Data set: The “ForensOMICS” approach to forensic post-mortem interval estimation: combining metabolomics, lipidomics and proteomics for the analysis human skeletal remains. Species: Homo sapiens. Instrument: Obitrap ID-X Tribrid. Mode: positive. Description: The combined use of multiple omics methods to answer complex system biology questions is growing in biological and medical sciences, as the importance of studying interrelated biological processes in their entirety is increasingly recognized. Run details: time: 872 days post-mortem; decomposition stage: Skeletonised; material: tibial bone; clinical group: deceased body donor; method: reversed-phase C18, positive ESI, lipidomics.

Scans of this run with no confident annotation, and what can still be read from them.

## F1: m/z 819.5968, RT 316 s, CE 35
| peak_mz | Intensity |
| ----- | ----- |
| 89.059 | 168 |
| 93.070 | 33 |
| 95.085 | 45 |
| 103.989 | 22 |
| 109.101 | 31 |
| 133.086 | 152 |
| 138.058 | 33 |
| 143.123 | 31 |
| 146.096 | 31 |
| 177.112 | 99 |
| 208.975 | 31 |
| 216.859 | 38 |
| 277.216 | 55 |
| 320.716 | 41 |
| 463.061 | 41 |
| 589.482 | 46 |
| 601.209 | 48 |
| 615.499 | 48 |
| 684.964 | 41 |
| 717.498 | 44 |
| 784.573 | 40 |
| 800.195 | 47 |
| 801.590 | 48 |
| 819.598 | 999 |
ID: Low-mass fragments fit 146.096 C10H12N+, 109.101 C8H13+, 95.085 C7H11+, 93.070 C7H9+, 89.059 C4H9O2+. Possible markers: 89.059 (polyethylene glycol unit). The spectrum may be mixed.

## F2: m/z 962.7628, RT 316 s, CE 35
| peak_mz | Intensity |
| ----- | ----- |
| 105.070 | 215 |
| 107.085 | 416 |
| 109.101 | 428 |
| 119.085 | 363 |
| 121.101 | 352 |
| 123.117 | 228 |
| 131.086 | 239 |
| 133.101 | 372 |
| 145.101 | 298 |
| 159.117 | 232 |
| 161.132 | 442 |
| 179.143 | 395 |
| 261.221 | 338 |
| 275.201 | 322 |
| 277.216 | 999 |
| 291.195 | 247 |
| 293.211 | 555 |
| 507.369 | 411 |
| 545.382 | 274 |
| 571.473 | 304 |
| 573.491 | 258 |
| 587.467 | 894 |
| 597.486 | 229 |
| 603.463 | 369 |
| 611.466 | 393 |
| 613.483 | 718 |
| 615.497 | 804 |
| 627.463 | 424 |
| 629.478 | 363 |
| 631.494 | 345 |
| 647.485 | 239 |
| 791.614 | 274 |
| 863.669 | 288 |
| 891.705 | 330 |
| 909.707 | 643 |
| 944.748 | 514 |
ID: Low-mass fragments fit 161.132 C12H17+, 159.117 C12H15+, 145.101 C11H13+, 131.086 C10H11+, 123.117 C9H15+, 119.085 C9H11+, 109.101 C8H13+, 107.085 C8H11+, 105.070 C8H9+.

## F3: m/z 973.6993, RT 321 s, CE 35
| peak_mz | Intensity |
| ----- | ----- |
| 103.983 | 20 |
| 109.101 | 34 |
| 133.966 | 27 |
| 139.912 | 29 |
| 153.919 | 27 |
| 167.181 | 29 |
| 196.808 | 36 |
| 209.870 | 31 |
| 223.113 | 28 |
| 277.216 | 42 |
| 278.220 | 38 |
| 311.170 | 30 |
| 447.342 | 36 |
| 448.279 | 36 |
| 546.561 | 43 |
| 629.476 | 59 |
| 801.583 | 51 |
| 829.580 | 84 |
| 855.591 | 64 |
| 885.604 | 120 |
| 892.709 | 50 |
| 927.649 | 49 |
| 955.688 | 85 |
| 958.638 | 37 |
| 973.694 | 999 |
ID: Neutral losses: H2O to 955.688. Low-mass fragments fit 109.101 C8H13+.

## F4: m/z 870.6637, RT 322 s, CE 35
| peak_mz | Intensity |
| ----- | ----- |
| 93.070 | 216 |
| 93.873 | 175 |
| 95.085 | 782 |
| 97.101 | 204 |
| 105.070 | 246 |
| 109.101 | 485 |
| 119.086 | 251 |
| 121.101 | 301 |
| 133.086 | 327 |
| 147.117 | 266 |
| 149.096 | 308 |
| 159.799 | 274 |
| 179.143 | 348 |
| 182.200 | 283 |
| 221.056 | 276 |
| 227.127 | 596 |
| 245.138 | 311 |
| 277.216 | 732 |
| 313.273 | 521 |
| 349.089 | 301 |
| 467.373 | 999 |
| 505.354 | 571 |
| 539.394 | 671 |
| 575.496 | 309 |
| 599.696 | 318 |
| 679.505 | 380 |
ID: Low-mass fragments fit 149.096 C10H13O+, 147.117 C11H15+, 119.086 C9H11+, 109.101 C8H13+, 105.070 C8H9+, 97.101 C7H13+, 95.085 C7H11+, 93.070 C7H9+.

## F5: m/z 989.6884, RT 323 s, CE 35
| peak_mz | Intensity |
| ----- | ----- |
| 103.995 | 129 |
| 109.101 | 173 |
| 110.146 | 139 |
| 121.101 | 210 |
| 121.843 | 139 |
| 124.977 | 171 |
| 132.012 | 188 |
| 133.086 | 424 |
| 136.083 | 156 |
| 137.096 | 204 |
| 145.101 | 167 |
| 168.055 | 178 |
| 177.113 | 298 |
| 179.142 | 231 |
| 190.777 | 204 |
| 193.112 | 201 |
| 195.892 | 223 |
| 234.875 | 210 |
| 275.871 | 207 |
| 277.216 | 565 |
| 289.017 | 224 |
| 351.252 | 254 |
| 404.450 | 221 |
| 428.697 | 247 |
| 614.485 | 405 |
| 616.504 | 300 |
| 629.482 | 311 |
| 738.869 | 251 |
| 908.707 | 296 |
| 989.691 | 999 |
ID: Low-mass fragments fit 168.055 C10H6N3+, 145.101 C11H13+, 137.096 C9H13O+, 109.101 C8H13+. The spectrum may be mixed.

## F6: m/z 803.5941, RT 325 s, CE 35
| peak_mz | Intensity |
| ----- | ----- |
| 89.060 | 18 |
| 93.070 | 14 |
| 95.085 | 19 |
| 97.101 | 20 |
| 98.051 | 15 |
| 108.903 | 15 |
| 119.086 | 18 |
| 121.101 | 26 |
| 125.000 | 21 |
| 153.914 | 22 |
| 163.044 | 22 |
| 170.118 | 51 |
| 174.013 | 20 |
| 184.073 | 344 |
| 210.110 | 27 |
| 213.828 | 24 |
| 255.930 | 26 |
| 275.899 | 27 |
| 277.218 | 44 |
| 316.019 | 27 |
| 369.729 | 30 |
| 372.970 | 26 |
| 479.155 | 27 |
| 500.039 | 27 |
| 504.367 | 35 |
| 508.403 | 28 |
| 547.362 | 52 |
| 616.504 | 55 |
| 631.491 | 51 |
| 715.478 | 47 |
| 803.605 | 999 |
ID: Low-mass fragments fit 170.118 C9H16NO2+, 97.101 C7H13+, 95.085 C7H11+, 89.060 C4H9O2+.

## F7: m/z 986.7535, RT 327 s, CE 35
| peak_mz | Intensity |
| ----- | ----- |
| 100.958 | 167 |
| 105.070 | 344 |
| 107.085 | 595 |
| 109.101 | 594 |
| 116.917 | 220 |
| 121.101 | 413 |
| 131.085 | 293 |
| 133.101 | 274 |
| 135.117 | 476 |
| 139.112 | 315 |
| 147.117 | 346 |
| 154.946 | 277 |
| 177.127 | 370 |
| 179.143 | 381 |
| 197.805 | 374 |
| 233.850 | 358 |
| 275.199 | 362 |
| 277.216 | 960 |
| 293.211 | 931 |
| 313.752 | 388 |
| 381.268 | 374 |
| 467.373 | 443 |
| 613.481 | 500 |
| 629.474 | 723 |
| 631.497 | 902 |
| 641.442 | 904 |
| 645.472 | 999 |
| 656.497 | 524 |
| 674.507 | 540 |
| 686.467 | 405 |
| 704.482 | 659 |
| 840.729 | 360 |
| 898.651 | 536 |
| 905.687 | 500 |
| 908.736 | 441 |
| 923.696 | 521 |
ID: Low-mass fragments fit 147.117 C11H15+, 139.112 C9H15O+, 131.085 C10H11+, 109.101 C8H13+, 107.085 C8H11+, 105.070 C8H9+.

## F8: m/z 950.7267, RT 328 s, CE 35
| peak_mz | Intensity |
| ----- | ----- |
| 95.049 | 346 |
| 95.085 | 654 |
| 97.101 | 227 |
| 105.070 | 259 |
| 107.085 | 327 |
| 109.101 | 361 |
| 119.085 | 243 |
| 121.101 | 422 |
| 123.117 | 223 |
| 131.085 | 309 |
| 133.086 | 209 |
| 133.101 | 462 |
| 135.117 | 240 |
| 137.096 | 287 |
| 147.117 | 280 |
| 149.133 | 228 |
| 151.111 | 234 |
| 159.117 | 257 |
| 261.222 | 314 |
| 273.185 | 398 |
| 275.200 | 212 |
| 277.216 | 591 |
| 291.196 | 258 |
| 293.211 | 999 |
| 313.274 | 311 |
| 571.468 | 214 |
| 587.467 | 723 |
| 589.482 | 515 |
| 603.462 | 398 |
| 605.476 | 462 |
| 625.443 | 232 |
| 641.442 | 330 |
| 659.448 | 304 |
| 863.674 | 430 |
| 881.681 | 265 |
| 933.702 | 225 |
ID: Neutral losses: NH3 to 933.702. Low-mass fragments fit 159.117 C12H15+, 151.111 C10H15O+, 149.133 C11H17+, 147.117 C11H15+, 137.096 C9H13O+, 131.085 C10H11+, 123.117 C9H15+, 119.085 C9H11+, 109.101 C8H13+, 107.085 C8H11+, 105.070 C8H9+, 97.101 C7H13+, 95.085 C7H11+, 95.049 C6H7O+.

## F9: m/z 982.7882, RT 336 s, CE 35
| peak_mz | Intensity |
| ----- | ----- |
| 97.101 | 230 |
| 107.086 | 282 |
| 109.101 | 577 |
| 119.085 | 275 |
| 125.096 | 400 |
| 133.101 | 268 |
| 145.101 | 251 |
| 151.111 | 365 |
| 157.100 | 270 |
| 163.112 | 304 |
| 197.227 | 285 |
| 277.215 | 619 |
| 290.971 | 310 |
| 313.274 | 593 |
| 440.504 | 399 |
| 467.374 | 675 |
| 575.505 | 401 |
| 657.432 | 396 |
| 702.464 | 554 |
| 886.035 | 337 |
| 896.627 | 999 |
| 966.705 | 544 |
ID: Low-mass fragments fit 163.112 C11H15O+, 157.100 C12H13+, 151.111 C10H15O+, 145.101 C11H13+, 119.085 C9H11+, 109.101 C8H13+, 107.086 C8H11+, 97.101 C7H13+.

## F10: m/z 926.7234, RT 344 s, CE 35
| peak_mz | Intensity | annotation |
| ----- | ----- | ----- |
| 95.049 | 194 | C6H7O+ |
| 95.085 | 652 | C7H11+ |
| 97.873 | 160 |  |
| 104.090 | 145 |  |
| 105.070 | 214 | C8H9+ |
| 107.049 | 134 | C7H7O+ |
| 107.085 | 288 | C8H11+ |
| 109.101 | 761 | C8H13+ |
| 119.085 | 313 | C9H11+ |
| 123.116 | 350 | C9H15+ |
| 131.051 | 188 |  |
| 133.101 | 270 |  |
| 135.117 | 269 |  |
| 162.923 | 193 |  |
| 165.860 | 221 |  |
| 245.856 | 228 |  |
| 277.216 | 301 | C18H29O2+ |
| 293.211 | 310 | C18H29O3+ |
| 313.273 | 425 | C19H37O3+ |
| 439.341 | 365 | C26H47O5+ |
| 463.343 | 662 | C28H47O5+ |
| 467.373 | 999 | C28H51O5+ |
| 491.372 | 308 | C30H51O5+ |
| 501.357 | 297 | C31H49O5+ |
| 503.374 | 418 |  |
| 507.405 | 371 |  |
| 547.471 | 844 | C35H63O4+ |
| 682.587 | 315 | C45H78O4+• |
ID: Best ion formula, uncertain: C60H96NO6+. Estimated probability 0.55.

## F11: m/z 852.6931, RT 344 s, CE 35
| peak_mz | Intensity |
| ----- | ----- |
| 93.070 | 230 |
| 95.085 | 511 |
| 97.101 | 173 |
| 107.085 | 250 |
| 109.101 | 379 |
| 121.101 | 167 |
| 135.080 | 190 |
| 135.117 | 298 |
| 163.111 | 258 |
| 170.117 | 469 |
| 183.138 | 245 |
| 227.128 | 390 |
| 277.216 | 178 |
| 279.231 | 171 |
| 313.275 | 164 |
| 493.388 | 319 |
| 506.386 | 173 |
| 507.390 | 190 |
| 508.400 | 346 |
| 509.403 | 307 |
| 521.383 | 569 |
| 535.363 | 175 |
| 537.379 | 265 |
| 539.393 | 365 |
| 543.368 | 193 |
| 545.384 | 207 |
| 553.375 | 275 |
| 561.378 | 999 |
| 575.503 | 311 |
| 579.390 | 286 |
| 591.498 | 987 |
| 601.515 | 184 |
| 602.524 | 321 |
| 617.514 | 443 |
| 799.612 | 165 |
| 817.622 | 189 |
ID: Low-mass fragments fit 170.117 C9H16NO2+, 163.111 C11H15O+, 135.080 C9H11O+, 109.101 C8H13+, 107.085 C8H11+, 97.101 C7H13+, 95.085 C7H11+, 93.070 C7H9+. The spectrum may be mixed.

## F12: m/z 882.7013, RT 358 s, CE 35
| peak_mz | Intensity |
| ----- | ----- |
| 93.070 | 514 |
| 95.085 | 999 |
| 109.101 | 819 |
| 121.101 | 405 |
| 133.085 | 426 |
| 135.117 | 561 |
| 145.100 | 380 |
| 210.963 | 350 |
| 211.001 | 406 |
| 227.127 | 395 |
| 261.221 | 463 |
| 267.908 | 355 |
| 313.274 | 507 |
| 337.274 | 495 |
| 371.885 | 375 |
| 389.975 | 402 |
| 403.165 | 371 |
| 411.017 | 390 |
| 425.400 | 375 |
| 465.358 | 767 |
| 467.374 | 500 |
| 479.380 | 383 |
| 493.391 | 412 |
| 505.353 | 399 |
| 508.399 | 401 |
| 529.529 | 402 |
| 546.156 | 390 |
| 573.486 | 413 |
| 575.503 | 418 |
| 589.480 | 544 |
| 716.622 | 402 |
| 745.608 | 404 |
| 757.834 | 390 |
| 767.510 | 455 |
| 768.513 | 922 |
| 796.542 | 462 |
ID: Low-mass fragments fit 145.100 C11H13+, 109.101 C8H13+, 95.085 C7H11+, 93.070 C7H9+.

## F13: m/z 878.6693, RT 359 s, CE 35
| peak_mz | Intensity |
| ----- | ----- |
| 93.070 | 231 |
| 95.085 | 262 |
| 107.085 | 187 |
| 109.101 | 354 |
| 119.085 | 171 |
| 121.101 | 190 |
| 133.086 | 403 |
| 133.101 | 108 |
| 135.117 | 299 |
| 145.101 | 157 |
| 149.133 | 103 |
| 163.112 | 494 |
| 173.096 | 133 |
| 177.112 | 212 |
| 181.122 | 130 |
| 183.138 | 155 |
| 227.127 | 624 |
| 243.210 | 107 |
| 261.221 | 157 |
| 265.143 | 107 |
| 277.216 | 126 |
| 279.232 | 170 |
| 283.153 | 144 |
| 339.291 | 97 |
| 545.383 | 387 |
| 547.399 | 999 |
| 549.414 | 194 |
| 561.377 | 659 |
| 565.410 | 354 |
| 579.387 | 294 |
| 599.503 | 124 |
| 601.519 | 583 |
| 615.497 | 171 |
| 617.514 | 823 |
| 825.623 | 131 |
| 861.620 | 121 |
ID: Low-mass fragments fit 163.112 C11H15O+, 149.133 C11H17+, 145.101 C11H13+, 119.085 C9H11+, 109.101 C8H13+, 107.085 C8H11+, 95.085 C7H11+, 93.070 C7H9+.

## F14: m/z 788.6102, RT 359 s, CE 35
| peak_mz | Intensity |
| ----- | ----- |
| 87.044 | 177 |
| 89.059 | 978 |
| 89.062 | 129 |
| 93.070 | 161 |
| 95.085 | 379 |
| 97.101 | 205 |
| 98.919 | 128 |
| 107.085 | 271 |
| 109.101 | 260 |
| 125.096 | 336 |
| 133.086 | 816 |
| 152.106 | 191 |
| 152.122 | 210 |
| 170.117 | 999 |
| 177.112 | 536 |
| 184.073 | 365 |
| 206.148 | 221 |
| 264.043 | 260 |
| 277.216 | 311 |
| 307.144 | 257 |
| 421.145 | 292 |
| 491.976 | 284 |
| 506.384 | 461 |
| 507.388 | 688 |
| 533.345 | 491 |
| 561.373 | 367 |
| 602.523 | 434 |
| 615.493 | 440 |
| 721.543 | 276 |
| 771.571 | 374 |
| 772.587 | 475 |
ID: Low-mass fragments fit 170.117 C9H16NO2+, 125.096 C8H13O+, 109.101 C8H13+, 107.085 C8H11+, 97.101 C7H13+, 95.085 C7H11+, 93.070 C7H9+, 89.059 C4H9O2+, 87.044 C4H7O2+. Possible markers: 89.059 (polyethylene glycol unit).

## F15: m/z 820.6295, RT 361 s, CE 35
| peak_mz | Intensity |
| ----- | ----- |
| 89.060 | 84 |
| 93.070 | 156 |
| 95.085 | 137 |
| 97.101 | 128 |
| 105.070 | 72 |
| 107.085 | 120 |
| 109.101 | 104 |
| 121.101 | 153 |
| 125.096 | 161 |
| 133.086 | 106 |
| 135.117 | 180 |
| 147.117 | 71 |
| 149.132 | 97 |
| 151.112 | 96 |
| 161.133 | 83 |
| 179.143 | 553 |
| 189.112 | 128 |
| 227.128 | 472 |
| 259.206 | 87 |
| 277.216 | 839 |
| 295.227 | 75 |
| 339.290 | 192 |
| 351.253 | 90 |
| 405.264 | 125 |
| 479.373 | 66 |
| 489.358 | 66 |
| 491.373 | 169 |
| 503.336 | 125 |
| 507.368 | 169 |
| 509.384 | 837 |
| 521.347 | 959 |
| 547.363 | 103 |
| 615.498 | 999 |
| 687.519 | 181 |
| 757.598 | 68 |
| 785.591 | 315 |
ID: Neutral losses: H2O + NH3 to 785.591. Low-mass fragments fit 161.133 C12H17+, 151.112 C10H15O+, 149.132 C11H17+, 147.117 C11H15+, 125.096 C8H13O+, 109.101 C8H13+, 107.085 C8H11+, 105.070 C8H9+, 97.101 C7H13+, 95.085 C7H11+, 93.070 C7H9+, 89.060 C4H9O2+.

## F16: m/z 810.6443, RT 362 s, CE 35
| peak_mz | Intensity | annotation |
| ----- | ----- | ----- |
| 93.070 | 179 | C7H9+ |
| 95.085 | 427 | C7H11+ |
| 97.101 | 128 | C7H13+ |
| 107.085 | 159 | C8H11+ |
| 109.101 | 182 | C8H13+ |
| 121.101 | 138 |  |
| 125.096 | 92 | C8H13O+ |
| 133.101 | 94 |  |
| 135.117 | 156 |  |
| 149.132 | 97 | C11H17+ |
| 163.148 | 98 | C12H19+ |
| 175.097 | 160 | C8H15O4+ |
| 213.112 | 663 | C11H17O4+ |
| 261.221 | 200 | C18H29O+ |
| 277.215 | 187 | C18H29O2+ |
| 293.211 | 103 | C18H29O3+ |
| 313.273 | 117 | C19H37O3+ |
| 339.289 | 276 | C21H39O3+ |
| 467.370 | 125 | C28H51O5+ |
| 475.343 | 220 |  |
| 479.373 | 159 | C29H51O5+ |
| 481.388 | 219 | C29H53O5+ |
| 491.338 | 110 |  |
| 493.352 | 549 | C29H49O6+ |
| 493.389 | 117 | C30H53O5+ |
| 495.368 | 999 | C29H51O6+ |
| 497.384 | 240 | C29H53O6+ |
| 509.346 | 170 | C29H49O7+ |
| 537.380 | 302 | C31H53O7+ |
| 577.480 | 111 | C36H65O5+ |
| 589.482 | 195 | C37H65O5+ |
| 591.497 | 255 | C37H67O5+ |
| 601.519 | 710 | C39H69O4+ |
| 631.730 | 115 |  |
| 757.598 | 837 | C47H81O7+ |
| 775.607 | 509 | C47H83O8+ |
ID: Best ion formula, uncertain: C47H88NO9+.
